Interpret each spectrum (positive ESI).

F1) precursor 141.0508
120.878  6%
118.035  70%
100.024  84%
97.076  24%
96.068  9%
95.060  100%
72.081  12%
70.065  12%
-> Not annotated. Retention time: 1322 s.

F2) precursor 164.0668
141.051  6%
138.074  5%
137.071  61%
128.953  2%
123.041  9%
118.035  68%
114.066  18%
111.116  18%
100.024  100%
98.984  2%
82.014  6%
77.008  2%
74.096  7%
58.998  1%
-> No annotation. Retention time: 1320 s.

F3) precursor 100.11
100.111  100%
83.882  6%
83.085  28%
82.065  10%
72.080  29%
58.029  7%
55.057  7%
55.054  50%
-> Low-mass fragments fit 72.080 C4H10N+. Retention time: 1322 s.

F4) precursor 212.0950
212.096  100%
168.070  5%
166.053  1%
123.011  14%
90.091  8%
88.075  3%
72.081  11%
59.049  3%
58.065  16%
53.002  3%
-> Low-mass fragments fit 90.091 C4H12NO+, 88.075 C4H10NO+, 72.081 C4H10N+, 59.049 C3H7O+, 58.065 C3H8N+. Retention time: 1327 s.

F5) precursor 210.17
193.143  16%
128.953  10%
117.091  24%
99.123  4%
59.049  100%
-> Not annotated. Retention time: 1317 s.

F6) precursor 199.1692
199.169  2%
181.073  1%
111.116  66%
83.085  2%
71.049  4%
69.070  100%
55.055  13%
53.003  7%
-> Low-mass fragments fit 69.070 C5H9+, 55.055 C4H7+. Retention time: 1318 s.

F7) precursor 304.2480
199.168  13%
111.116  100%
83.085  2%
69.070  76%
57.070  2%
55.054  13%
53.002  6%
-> Low-mass fragments fit 69.070 C5H9+, 55.054 C4H7+. Retention time: 1323 s.

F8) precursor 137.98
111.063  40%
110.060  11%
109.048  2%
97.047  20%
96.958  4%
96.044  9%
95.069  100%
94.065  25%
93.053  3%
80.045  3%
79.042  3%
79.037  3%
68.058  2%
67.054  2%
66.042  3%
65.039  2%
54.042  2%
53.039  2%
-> Not annotated. Retention time: 1315 s.

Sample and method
Sample origin: Homo sapiens
Mass spectrometer: Q Exactive
Preparation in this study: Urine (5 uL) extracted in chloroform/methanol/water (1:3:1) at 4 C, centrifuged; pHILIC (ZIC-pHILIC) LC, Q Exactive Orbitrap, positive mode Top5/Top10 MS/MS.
Extract: chloroform/methanol/water (1:3:1)
Material: urine
Clinical group: resistant hypertension patients
Smoking: NonSmoker
Method: pHILIC, Q Exactive, positive mode MS/MS
Data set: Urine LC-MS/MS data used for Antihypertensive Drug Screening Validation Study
